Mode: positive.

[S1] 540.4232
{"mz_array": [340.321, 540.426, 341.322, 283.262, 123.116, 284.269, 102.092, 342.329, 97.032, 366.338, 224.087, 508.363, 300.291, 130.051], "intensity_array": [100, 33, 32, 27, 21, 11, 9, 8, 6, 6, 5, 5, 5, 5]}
C31H58NO6+; most likely C31H57NO6 as [M+H]+. No structure assigned. Class: Fatty Acyls. Estimated probability 0.81. RT 7.9 min.
Ranked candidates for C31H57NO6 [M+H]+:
  CCCCCCCCCCCCCCCC(=O)OCCN1C(C)(C)CC(OC(=O)CCC(=O)O)CC1(C)C (in silico), p=23%
  none of these, p=77%
Fragment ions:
  102.092 C5H12NO+
  123.116 C9H15+
  130.051 C5H8NO3+
  283.262 C18H35O2+
  300.291 C18H38NO2+
  340.321 C21H42NO2+
  366.338 C23H44NO2+
  540.426 C31H58NO6+ precursor

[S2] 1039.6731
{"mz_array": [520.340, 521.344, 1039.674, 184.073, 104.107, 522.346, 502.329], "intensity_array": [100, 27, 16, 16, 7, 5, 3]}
Ion formula probably C52H101N2O14P2+. Much of the strong signal is not assigned to this ion. RT 6.8 min.

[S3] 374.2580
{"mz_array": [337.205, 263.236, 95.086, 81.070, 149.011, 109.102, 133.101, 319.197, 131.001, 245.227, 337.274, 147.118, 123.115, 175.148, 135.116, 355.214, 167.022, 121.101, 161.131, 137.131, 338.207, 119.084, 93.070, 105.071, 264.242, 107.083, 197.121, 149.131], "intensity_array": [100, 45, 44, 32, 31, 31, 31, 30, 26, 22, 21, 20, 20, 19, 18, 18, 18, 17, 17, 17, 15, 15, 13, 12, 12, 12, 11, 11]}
Small ions: 147.118 C11H15+, 133.101 C10H13+, 121.101 C9H13+, 109.102 C8H13+, 105.071 C8H9+, 95.086 C7H11+, 93.070 C7H9+, 81.070 C6H9+. Formula: undetermined. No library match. RT 8.1 min.

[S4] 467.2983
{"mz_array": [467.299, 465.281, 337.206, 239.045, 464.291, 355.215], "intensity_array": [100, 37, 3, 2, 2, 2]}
Ion formula C24H44NaO7+; adduct and structure open. Another ion of the same compound would help confirm this. RT 7.4 min.

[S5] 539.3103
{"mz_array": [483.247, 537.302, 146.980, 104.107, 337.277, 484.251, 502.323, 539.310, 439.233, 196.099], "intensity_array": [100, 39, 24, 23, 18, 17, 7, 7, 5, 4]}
Neutral losses: C4H8 to 483.247. Small ions: 104.107 C5H14NO+. Often a marker: 104.107 (choline); isomers are possible. Formula: undetermined. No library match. RT 6.9 min.

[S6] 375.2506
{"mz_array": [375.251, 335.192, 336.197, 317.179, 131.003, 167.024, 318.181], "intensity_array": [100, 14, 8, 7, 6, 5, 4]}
Ion formula C21H36NaO4+; adduct and structure open. Another ion of the same compound would help confirm this. RT 7.7 min.

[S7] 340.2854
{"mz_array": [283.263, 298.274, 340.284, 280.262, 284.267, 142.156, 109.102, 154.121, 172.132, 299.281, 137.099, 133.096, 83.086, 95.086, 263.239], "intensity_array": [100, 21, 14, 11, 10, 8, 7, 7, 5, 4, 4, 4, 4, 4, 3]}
Ion formula probably C20H38NO3+. This spectrum alone may not be enough to confirm it. Estimated probability 0.66. RT 7.9 min.
Fragment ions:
  109.102 C8H13+
  280.262 C18H34NO+ loss of C2H4O2
  283.263 C18H35O2+ loss of C2H3NO
  298.274 C18H36NO2+ loss of C2H2O
  340.284 C20H38NO3+ precursor

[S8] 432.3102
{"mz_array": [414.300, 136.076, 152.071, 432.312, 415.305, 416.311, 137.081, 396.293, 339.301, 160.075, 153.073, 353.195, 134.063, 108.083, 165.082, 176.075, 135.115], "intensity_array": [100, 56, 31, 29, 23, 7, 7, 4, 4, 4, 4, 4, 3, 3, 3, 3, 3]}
Neutral losses: H2O to 414.300. Small ions: 152.071 C8H10NO2+, 136.076 C8H10NO+. Often a marker: 136.076 (tyrosine immonium); isomers are possible. Ranked ion formulas (unconfirmed): C24H43NNaO4+ (score 0.08, explains 75%). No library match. RT 7.6 min.

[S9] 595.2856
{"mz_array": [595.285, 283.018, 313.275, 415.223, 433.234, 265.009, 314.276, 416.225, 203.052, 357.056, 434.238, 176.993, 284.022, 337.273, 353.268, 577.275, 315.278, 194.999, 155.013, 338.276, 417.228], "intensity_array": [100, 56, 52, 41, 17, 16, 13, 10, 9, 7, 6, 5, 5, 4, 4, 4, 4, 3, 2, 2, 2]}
Likely the lipid LPI 16:0 (C25H49O12P, [M+Na]+). Estimated probability 0.82. RT 6.8 min.
Fragment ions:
  176.993 C3H7NaO5P+
  203.052 C6H12NaO6+
  265.009 C6H11NaO8P+
  283.018 C6H13NaO9P+
  313.275 C19H37O3+
  337.273 C21H37O3+
  415.223 C19H37NaO6P+
  577.275 C25H47NaO11P+ loss of H2O
  595.285 C25H49NaO12P+ precursor

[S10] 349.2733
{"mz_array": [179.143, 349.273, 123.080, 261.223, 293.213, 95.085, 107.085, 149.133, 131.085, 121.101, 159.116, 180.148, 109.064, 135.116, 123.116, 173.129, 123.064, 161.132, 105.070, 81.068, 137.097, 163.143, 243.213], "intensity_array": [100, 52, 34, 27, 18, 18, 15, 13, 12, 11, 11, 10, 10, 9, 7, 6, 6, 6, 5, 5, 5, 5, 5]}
Ranked ion formulas (unconfirmed): C22H37O3+ (score 0.75, explains 74%). Under C22H37O3+: main product ions: 293.213 C18H29O3+, 179.143 C12H19O+, 161.132 C12H17+, 159.116 C12H15+, 149.133 C11H17+, 137.097 C9H13O+, 135.116 C10H15+, 131.085 C10H11+, 123.116 C9H15+, 123.080 C8H11O+, 121.101 C9H13+, 109.064 C7H9O+, 107.085 C8H11+, 105.070 C8H9+, 95.085 C7H11+. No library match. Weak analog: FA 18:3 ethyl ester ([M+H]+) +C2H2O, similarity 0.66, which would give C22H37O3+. RT 7.7 min.

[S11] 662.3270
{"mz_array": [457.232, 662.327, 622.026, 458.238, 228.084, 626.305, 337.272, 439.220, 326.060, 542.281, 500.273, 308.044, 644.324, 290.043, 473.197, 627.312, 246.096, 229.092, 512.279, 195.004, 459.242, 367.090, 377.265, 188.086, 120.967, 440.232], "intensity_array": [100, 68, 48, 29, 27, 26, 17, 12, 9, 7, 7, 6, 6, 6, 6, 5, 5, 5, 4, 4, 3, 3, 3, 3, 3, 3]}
Ion formula probably C29H54NNaO12P+. Another ion of the same compound would help confirm this. Estimated probability 0.76. RT 6.7 min.
Fragment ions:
  228.084 C8H15NNaO5+
  229.092 C7H17O8+
  500.273 C23H44NNaO7P+
  512.279 C26H43NO7P+
  662.327 C29H54NNaO12P+ precursor

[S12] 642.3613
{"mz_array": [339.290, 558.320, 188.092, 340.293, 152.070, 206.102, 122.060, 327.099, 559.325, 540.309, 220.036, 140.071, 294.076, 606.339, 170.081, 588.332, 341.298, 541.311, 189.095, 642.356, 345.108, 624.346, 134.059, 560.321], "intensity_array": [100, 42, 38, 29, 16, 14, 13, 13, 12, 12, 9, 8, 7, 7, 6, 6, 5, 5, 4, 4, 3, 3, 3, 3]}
Small ions: 140.071 C7H10NO2+, 122.060 C7H8NO+. Formula: undetermined. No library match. RT 7.0 min.

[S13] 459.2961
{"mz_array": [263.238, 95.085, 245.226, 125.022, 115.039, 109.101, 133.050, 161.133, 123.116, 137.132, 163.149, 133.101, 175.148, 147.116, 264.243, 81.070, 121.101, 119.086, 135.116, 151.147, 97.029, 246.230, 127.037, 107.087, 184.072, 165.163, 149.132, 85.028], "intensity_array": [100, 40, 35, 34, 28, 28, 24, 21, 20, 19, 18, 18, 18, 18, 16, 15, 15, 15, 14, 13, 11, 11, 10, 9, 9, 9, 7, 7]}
Ranked ion formulas (unconfirmed): C24H43O8+ (score 0.59, explains 78%). If right, neutral C24H42O8, [M+H]+. Under C24H43O8+: main product ions: 263.238 C18H31O+, 245.226 C18H29+, 175.148 C13H19+, 165.163 C12H21+, 163.149 C12H19+, 161.133 C12H17+, 151.147 C11H19+, 149.132 C11H17+, 137.132 C10H17+, 133.101 C10H13+, 133.050 C5H9O4+, 123.116 C9H15+, 121.101 C9H13+, 119.086 C9H11+, 115.039 C5H7O3+, 109.101 C8H13+, 97.029 C5H5O2+, 95.085 C7H11+, 85.028 C4H5O2+, 81.070 C6H9+. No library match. RT 7.5 min.

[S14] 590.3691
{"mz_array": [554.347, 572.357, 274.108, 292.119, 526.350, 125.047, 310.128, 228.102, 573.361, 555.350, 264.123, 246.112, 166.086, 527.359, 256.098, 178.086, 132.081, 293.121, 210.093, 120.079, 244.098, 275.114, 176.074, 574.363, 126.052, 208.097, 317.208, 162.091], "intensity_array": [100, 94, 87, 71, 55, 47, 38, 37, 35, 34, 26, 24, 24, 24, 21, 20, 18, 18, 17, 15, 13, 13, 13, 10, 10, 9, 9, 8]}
Ion formula probably C33H52NO8+. Estimated probability 0.67. RT 7.4 min.
Fragment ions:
  125.047 C6H7NO2+•
  132.081 C9H10N+
  162.091 C10H12NO+
  166.086 C9H12NO2+
  178.086 C10H12NO2+
  208.097 C11H14NO3+
  228.102 C14H14NO2+
  244.098 C14H14NO3+
  246.112 C14H16NO3+
  256.098 C15H14NO3+
  264.123 C14H18NO4+
  274.108 C15H16NO4+
  292.119 C15H18NO5+
  310.128 C15H20NO6+
  554.347 C33H48NO6+ loss of 2 H2O
  572.357 C33H50NO7+ loss of H2O

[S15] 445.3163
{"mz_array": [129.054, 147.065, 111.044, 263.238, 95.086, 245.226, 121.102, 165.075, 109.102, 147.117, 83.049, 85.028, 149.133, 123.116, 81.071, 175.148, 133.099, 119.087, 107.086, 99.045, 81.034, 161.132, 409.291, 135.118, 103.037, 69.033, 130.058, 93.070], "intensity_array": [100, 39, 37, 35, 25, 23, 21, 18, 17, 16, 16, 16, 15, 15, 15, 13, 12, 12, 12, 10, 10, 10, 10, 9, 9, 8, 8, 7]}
C24H45O7+; most likely C24H44O7 as [M+H]+. No structure assigned. Estimated probability 0.88. RT 7.4 min.
Fragment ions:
  69.033 C4H5O+
  81.034 C5H5O+
  83.049 C5H7O+
  85.028 C4H5O2+
  93.070 C7H9+
  95.086 C7H11+
  99.045 C5H7O2+
  107.086 C8H11+
  109.102 C8H13+
  111.044 C6H7O2+
  121.102 C9H13+
  123.116 C9H15+
  129.054 C6H9O3+
  135.118 C10H15+
  147.065 C6H11O4+
  147.117 C11H15+
  149.133 C11H17+
  161.132 C12H17+
  165.075 C6H13O5+
  175.148 C13H19+
  263.238 C18H31O+

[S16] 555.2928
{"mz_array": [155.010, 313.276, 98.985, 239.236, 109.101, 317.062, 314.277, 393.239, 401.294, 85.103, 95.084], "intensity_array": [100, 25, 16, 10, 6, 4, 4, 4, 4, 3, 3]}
Likely the lipid LPI 16:0 (C25H49O12P, [M+H-H2O]+). Estimated probability 0.72. RT 6.8 min.
Fragment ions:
  98.985 H4O4P+
  109.101 C8H13+
  155.010 C3H8O5P+
  239.236 C16H31O+
  317.062 C9H18O10P+

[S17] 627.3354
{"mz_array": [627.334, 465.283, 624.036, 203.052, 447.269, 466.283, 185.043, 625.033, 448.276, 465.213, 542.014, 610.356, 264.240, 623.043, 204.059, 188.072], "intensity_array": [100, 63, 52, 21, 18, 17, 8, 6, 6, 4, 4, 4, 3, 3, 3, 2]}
C30H52NaO12+; most likely C30H52O12 as [M+Na]+. No structure assigned. Estimated probability 0.83. RT 6.9 min.
Ranked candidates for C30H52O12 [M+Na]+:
  CCCCCC=CCC=CCCCCCCCC(=O)OCC1(OC2OC(CO)C(O)C(O)C2O)OC(CO)C(O)C1O, p=18%
  CCCCCC=CCC=CCCCCCCCC(=O)OC1C(O)C(CO)OC1(CO)OC1OC(CO)C(O)C(O)C1O, p=9%
  CCCCCC=CCC=CCCCCCCCC(=O)OCC1OC(OC2(CO)OC(CO)C(O)C2O)C(O)C(O)C1O, p=9%
  CCCCCC=CCC=CCCCCCCCC(=O)C1(O)C(O)C(CO)OC(OC2(CO)OC(CO)C(O)C2O)C1O, p=4%
  none of these, p=60%
Fragment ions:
  185.043 C8H9O5+
  203.052 C6H12NaO6+
  447.269 C24H40NaO6+
  465.283 C24H42NaO7+
  627.334 C30H52NaO12+ precursor

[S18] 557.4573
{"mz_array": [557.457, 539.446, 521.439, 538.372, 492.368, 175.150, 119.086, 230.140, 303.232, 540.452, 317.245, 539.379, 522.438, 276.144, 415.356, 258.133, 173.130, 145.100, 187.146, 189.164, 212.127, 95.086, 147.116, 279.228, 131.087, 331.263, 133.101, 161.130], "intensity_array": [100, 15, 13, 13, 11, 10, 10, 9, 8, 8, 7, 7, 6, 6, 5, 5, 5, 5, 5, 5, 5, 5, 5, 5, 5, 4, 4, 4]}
Ion formula C36H61O4+; adduct and structure open. RT 7.1 min.

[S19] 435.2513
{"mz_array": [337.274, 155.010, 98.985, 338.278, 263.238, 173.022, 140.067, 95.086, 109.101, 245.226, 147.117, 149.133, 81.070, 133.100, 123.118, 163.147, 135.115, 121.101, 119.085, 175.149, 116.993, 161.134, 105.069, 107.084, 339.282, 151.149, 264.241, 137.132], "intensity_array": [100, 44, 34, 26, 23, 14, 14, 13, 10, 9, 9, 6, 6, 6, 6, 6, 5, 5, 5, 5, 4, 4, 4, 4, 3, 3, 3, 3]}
A weak lead: LPA 18:2, C21H39O7P, [M+H]+. Estimated probability 0.58. RT 7.1 min.
Fragment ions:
  81.070 C6H9+
  95.086 C7H11+
  98.985 H4O4P+
  109.101 C8H13+
  119.085 C9H11+
  121.101 C9H13+
  123.118 C9H15+
  147.117 C11H15+
  155.010 C3H8O5P+
  163.147 C12H19+
  173.022 C3H10O6P+
  175.149 C13H19+
  245.226 C18H29+
  263.238 C18H31O+
  337.274 C21H37O3+ loss of H3PO4

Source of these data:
Source given for the study: food metagenome
MS platform: maXis
Preparation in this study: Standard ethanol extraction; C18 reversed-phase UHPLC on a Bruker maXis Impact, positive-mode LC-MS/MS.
Study design: Untargeted metabolomics of diverse complex food samples, including condiments, sauces, spices and sweeteners, extracted with ethanol. The study is a survey of food chemistry with no designed group comparison.
Extract: ethanol
Method: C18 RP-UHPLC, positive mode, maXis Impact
Material: Nekton recovering supplement for insect eating birds
Study: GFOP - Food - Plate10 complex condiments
Tags: Global FoodOmics, GFOP, food, complex, condiment, metabolome
